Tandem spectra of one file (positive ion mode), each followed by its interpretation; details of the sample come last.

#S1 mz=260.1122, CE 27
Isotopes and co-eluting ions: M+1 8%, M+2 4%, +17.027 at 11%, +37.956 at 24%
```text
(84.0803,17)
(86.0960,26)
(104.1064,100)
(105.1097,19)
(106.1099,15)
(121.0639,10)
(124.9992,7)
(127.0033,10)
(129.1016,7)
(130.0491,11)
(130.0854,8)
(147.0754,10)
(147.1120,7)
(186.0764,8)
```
Tentative composition C11H18NO6+. Another ion of the same compound would help confirm this. tR 38 s.
Peak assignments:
  186.0764 C8H12NO4+ loss of C3H6O2
  130.0854 C6H12NO2+
  130.0491 C5H8NO3+
  127.0033 C5H3O4+
  121.0639 C8H9O+
  104.1064 C5H14NO+
  86.0960 C5H12N+
  84.0803 C5H10N+

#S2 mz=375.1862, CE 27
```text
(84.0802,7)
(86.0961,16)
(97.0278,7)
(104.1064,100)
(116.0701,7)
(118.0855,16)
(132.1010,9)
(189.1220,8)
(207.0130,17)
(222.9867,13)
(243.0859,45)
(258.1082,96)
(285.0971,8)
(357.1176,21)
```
Tentative composition C15H27N4O7+. Another ion of the same compound would help confirm this. The spectrum may be mixed. tR 40 s.
Peak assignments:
  285.0971 C13H17O7+ loss of C2H10N4
  258.1082 C10H16N3O5+
  189.1220 C8H17N2O3+
  132.1010 C6H14NO2+
  118.0855 C5H12NO2+
  116.0701 C5H10NO2+
  104.1064 C5H14NO+
  97.0278 C5H5O2+
  86.0961 C5H12N+
  84.0802 C5H10N+

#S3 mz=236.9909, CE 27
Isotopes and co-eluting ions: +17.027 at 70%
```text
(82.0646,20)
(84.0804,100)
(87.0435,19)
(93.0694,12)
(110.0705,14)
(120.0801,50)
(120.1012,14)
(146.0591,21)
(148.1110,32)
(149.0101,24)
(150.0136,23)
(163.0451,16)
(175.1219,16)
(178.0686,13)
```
No formula scored well. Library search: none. tR 42 s.

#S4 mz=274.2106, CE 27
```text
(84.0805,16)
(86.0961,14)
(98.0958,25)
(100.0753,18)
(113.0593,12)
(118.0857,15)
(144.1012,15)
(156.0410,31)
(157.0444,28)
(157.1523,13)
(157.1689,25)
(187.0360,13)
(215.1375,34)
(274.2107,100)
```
Losses from the precursor: C3H9N to 215.1375. Low-mass fragments fit 157.1689 C9H21N2+, 118.0857 C5H12NO2+, 98.0958 C6H12N+, 86.0961 C5H12N+, 84.0805 C5H10N+. Often a marker: 86.0961 (leucine or isoleucine immonium), 84.0805 (lysine or pipecolate immonium); isomers are possible. No formula scored well. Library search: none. The spectrum may be mixed. tR 43 s.

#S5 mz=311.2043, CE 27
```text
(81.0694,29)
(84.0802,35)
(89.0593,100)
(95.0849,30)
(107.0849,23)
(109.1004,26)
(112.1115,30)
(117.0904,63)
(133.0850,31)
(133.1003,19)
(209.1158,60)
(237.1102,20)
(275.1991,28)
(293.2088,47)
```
Low-mass fragments fit 112.1115 C7H14N+, 89.0593 C4H9O2+, 84.0802 C5H10N+. Often a marker: 89.0593 (polyethylene glycol unit), 84.0802 (lysine or pipecolate immonium); isomers are possible. No formula scored well. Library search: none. The spectrum may be mixed. tR 45 s.

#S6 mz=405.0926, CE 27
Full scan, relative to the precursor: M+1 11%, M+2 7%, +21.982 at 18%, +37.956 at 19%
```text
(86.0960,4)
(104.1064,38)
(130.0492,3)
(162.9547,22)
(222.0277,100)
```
Low-mass fragments fit 104.1064 C5H14NO+. Often a marker: 104.1064 (choline); isomers are possible. No formula scored well. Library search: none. tR 47 s.

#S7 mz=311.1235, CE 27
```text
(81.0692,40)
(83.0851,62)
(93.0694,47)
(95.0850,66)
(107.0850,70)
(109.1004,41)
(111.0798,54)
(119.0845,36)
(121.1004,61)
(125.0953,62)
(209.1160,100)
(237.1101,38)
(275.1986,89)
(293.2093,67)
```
Low-mass fragments fit 83.0851 C6H11+. No formula scored well. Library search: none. The spectrum may be mixed. tR 48 s.

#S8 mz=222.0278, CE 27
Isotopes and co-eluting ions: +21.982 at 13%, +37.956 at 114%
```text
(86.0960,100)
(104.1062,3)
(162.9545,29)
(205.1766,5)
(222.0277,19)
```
Likely Phosphocholine, C[N+](C)(C)CCOP(=O)([O-])O (C5H14NO4P, [M+K]+). tR 49 s.
Ranked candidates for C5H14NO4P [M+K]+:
  Phosphocholine, C[N+](C)(C)CCOP(=O)([O-])O, p=0.89
  none of these, p=0.11
Peak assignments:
  222.0277 C5H14KNO4P+ precursor
  162.9545 C2H5KO4P+ loss of C3H9N
  86.0960 C5H12N+

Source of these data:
Source: Helicoverpa armigera
Mass spectrometer: Thermo Fusion Tribrid Orbitrap
Material: whole larvae
Time: mid response (12-24 h)
Medium: artificial diet
Method: positive mode
Treatment: artificial diet (control)
Run details: sample source: Mid
Project: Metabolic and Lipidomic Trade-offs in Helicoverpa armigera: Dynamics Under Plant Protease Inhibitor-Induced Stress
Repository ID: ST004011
